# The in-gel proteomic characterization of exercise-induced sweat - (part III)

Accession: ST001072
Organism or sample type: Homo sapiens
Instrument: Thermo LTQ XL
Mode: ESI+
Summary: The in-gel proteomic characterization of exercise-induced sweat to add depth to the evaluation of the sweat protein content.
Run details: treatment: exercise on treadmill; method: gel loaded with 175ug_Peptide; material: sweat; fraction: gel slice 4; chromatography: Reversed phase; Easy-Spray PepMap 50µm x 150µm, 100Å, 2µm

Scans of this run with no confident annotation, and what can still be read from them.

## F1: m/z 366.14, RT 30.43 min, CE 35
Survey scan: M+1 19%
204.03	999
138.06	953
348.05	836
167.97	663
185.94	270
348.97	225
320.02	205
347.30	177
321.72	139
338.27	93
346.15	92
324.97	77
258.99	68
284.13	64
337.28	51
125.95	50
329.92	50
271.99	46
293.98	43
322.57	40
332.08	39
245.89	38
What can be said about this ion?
Best ion formula, uncertain: C14H24NO10+. This spectrum alone may not be enough to confirm it. (p = 0.68)

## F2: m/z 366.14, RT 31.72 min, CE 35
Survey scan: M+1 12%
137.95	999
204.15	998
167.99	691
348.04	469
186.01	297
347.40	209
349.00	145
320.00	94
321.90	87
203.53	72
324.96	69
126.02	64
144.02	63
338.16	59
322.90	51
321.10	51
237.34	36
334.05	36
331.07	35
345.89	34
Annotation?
Best ion formula, uncertain: C14H24NO10+. This spectrum alone may not be enough to confirm it.

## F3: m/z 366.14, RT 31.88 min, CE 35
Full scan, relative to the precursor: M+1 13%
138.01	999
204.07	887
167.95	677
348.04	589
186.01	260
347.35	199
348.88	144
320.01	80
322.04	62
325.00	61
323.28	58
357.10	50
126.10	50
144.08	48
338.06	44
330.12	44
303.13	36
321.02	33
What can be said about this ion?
Best ion formula, uncertain: C14H24NO10+. This spectrum alone may not be enough to confirm it.

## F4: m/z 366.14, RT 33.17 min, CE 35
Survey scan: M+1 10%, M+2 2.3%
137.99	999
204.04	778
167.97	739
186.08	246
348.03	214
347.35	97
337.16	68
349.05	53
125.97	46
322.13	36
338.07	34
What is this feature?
Best ion formula, uncertain: C14H24NO10+. This spectrum alone may not be enough to confirm it.

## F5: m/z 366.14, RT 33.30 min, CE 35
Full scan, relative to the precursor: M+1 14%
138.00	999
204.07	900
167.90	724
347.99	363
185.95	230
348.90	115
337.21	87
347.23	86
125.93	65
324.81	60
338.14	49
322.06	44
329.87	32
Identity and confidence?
Best ion formula, uncertain: C14H24NO10+. This spectrum alone may not be enough to confirm it.

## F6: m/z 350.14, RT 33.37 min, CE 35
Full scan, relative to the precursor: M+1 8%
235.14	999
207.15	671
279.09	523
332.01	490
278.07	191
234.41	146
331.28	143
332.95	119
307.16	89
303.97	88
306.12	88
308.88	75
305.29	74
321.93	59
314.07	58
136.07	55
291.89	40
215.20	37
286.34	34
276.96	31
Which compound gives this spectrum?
Best ion formula, uncertain: C13H24N3O6S+. This spectrum alone may not be enough to confirm it. (p = 0.57).
Chance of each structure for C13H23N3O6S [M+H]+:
  24% Ala-Met-Glu, CSCCC(NC(=O)C(C)N)C(=O)NC(CCC(=O)O)C(=O)O
  76% not listed

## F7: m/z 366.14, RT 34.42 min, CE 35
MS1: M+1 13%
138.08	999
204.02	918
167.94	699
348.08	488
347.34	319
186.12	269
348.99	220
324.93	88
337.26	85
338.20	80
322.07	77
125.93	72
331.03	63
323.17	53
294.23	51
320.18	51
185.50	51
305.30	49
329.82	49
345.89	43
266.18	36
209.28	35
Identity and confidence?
Best ion formula, uncertain: C14H24NO10+. This spectrum alone may not be enough to confirm it.

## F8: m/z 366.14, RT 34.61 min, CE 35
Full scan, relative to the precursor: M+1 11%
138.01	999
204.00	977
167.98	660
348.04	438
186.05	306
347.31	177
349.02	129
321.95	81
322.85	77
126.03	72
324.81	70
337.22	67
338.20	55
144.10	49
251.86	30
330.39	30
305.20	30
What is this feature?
Best ion formula, uncertain: C14H24NO10+. This spectrum alone may not be enough to confirm it.

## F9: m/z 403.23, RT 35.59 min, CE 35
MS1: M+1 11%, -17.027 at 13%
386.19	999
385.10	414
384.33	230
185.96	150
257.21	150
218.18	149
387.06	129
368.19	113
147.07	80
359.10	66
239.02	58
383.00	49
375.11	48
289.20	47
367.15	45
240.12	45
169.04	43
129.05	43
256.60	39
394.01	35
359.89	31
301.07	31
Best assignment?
Best ion formula, uncertain: C18H36NaO8+. This spectrum alone may not be enough to confirm it.

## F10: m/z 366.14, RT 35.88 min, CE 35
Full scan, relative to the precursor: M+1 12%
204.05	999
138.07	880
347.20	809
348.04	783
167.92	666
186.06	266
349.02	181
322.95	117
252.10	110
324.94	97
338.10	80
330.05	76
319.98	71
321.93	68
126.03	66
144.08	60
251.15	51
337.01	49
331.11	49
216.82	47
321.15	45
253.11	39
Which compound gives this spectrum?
Best ion formula, uncertain: C14H24NO10+. This spectrum alone may not be enough to confirm it.

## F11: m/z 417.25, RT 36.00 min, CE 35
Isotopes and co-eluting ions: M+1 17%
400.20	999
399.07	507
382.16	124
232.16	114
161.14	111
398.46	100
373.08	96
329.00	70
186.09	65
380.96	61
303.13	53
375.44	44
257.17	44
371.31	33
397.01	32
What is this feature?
Best ion formula, uncertain: C17H33N6O6+. This spectrum alone may not be enough to confirm it.

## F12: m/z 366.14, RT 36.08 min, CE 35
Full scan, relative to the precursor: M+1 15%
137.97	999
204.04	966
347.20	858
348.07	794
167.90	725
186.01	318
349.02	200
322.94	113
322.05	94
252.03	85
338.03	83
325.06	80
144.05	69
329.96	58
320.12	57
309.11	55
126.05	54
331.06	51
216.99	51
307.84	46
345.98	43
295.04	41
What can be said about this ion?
Best ion formula, uncertain: C14H24NO10+. This spectrum alone may not be enough to confirm it.

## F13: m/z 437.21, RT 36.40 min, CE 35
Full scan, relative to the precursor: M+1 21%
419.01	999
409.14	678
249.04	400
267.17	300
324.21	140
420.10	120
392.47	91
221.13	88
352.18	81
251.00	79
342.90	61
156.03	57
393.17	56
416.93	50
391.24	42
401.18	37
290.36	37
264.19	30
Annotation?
Best ion formula, uncertain: C21H34NaO8+. This spectrum alone may not be enough to confirm it.

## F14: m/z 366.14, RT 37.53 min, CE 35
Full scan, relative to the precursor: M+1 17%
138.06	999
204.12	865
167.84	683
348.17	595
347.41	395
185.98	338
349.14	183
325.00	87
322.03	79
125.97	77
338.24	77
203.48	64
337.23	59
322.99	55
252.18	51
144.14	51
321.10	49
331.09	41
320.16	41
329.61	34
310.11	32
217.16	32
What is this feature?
Best ion formula, uncertain: C14H24NO10+. This spectrum alone may not be enough to confirm it.

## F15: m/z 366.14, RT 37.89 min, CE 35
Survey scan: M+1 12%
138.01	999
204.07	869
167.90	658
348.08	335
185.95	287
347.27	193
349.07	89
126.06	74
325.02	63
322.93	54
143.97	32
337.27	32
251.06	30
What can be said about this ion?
Best ion formula, uncertain: C14H24NO10+. This spectrum alone may not be enough to confirm it.

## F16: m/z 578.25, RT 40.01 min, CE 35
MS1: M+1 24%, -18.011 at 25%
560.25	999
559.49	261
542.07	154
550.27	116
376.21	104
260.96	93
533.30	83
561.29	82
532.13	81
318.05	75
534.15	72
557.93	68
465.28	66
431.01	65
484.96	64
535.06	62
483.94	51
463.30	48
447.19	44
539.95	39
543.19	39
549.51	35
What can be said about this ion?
Best ion formula, uncertain: C26H44NO9S2+. This spectrum alone may not be enough to confirm it.

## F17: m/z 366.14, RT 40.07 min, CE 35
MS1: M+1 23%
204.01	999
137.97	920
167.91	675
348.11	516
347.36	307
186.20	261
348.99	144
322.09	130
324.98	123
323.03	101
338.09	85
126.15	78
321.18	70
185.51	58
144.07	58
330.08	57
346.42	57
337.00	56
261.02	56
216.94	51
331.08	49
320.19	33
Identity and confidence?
Best ion formula, uncertain: C14H24NO10+. This spectrum alone may not be enough to confirm it.

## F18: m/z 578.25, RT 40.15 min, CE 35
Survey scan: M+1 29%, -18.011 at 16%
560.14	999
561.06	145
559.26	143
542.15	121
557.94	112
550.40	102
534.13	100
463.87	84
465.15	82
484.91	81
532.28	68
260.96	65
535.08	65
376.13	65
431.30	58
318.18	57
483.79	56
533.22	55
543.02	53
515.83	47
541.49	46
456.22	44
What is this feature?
Best ion formula, uncertain: C26H44NO9S2+. This spectrum alone may not be enough to confirm it.

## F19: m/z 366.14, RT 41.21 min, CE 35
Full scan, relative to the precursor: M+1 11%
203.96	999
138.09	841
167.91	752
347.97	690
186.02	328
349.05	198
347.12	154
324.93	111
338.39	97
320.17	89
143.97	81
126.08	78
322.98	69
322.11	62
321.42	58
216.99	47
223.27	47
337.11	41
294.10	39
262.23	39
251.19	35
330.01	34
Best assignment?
Best ion formula, uncertain: C14H24NO10+. This spectrum alone may not be enough to confirm it.

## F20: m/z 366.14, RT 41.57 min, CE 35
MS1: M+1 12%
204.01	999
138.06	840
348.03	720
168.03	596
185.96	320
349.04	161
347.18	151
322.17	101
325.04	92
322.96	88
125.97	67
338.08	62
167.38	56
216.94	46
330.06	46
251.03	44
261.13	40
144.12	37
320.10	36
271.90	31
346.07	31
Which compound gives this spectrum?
Best ion formula, uncertain: C14H24NO10+. This spectrum alone may not be enough to confirm it.

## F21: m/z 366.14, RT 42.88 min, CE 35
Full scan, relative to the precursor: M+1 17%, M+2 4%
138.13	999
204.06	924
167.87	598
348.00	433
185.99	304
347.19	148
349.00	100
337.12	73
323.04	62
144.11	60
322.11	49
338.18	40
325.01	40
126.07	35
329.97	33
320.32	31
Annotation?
Best ion formula, uncertain: C14H24NO10+. This spectrum alone may not be enough to confirm it. (p = 0.70)

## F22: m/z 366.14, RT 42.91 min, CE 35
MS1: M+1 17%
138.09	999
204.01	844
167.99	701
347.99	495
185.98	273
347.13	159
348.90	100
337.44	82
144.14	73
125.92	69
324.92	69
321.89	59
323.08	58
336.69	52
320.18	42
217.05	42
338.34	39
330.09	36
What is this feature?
Best ion formula, uncertain: C14H24NO10+. This spectrum alone may not be enough to confirm it. (p = 0.77)
